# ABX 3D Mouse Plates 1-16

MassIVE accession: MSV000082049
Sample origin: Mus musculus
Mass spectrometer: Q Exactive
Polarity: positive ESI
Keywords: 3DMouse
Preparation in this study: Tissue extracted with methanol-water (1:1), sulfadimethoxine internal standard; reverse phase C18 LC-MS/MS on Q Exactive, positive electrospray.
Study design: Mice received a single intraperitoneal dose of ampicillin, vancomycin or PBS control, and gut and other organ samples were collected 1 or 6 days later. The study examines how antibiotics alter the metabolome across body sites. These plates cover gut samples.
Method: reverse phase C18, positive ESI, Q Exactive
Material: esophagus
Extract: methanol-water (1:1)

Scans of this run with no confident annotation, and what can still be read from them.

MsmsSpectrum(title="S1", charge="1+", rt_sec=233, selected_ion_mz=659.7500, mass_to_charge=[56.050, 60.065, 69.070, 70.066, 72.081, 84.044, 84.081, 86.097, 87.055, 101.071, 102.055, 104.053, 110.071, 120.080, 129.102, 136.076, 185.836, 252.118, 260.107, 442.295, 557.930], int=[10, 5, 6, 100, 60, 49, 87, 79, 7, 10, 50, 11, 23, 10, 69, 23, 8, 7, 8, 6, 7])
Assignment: Low-mass fragments fit 136.076 C8H10NO+, 120.080 C8H10N+, 110.071 C5H8N3+, 102.055 C4H8NO2+, 101.071 C4H9N2O+, 87.055 C3H7N2O+, 86.097 C5H12N+, 84.081 C5H10N+, 84.044 C4H6NO+, 72.081 C4H10N+, 70.066 C4H8N+, 69.070 C5H9+, 56.050 C3H6N+. Possible markers: 136.076 (tyrosine immonium), 110.071 (histidine immonium), 86.097 (leucine or isoleucine immonium). Formula: undetermined. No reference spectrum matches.

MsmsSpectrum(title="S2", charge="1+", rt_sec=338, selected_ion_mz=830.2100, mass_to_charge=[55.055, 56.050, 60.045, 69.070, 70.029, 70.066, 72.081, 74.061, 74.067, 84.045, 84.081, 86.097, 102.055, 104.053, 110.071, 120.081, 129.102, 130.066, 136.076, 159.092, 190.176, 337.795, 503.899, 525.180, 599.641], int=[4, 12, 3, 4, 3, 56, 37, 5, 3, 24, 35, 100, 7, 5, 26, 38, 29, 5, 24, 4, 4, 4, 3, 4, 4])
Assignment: Low-mass fragments fit 136.076 C8H10NO+, 129.102 C6H13N2O+, 120.081 C8H10N+, 110.071 C5H8N3+, 102.055 C4H8NO2+, 86.097 C5H12N+, 84.081 C5H10N+, 84.045 C4H6NO+, 72.081 C4H10N+, 70.066 C4H8N+, 56.050 C3H6N+. Possible markers: 136.076 (tyrosine immonium), 120.081 (phenylalanine immonium), 110.071 (histidine immonium). Formula: undetermined. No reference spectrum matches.

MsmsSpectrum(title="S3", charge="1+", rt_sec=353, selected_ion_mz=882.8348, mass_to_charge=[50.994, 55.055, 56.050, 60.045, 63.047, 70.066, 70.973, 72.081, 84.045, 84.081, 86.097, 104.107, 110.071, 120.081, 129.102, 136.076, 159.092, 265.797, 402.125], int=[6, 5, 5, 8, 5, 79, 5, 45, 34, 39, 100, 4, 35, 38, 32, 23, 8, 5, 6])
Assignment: Low-mass fragments fit 159.092 C10H11N2+, 136.076 C8H10NO+, 129.102 C6H13N2O+, 120.081 C8H10N+, 110.071 C5H8N3+, 86.097 C5H12N+, 84.081 C5H10N+, 84.045 C4H6NO+, 72.081 C4H10N+, 70.066 C4H8N+, 60.045 C2H6NO+, 55.055 C4H7+. Possible markers: 136.076 (tyrosine immonium), 120.081 (phenylalanine immonium), 110.071 (histidine immonium). Formula: undetermined. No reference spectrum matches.

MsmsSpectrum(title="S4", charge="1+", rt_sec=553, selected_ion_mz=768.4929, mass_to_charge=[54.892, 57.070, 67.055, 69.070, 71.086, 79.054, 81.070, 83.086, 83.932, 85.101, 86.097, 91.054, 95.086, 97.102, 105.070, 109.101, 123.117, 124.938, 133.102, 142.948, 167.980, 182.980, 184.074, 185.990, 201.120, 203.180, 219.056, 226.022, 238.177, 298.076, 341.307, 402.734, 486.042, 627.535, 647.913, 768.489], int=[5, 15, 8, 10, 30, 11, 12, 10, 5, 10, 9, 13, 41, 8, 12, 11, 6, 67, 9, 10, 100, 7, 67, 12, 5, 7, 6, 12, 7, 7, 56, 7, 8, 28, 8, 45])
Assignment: Low-mass fragments fit 133.102 C10H13+, 123.117 C9H15+, 109.101 C8H13+, 105.070 C8H9+, 95.086 C7H11+, 91.054 C7H7+, 86.097 C5H12N+, 85.101 C6H13+, 83.086 C6H11+, 81.070 C6H9+, 79.054 C6H7+, 71.086 C5H11+, 69.070 C5H9+, 67.055 C5H7+, 57.070 C4H9+. Formula: undetermined. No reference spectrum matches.

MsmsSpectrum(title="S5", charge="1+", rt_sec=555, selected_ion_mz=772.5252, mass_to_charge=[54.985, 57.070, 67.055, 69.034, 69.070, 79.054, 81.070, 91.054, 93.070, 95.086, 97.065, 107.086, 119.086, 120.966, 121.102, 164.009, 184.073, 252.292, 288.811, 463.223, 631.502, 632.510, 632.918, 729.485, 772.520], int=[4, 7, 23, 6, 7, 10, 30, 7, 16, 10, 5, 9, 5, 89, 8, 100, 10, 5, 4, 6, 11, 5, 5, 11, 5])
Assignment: Best ion formula, uncertain: C43H76NNaO7P+. Another ion of the same compound would help confirm this. Estimated probability 0.56.
Peak assignments: 57.070: C4H9+; 67.055: C5H7+; 69.034: C4H5O+; 69.070: C5H9+; 79.054: C6H7+; 81.070: C6H9+; 91.054: C7H7+; 93.070: C7H9+; 95.086: C7H11+; 97.065: C6H9O+; 107.086: C8H11+; 119.086: C9H11+; 121.102: C9H13+; 164.009: C2H8NNaO4P+; 463.223: C23H37NaO6P+; 729.485: C41H71NaO7P+; 772.520: C43H76NNaO7P+ (precursor)

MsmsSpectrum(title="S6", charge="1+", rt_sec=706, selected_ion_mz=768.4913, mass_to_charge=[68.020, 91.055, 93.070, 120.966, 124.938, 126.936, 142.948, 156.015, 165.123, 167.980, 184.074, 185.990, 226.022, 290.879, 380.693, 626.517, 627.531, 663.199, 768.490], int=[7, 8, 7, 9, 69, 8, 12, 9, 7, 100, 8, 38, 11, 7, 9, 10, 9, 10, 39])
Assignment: Low-mass fragments fit 93.070 C7H9+, 91.055 C7H7+. Formula: undetermined. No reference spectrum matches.
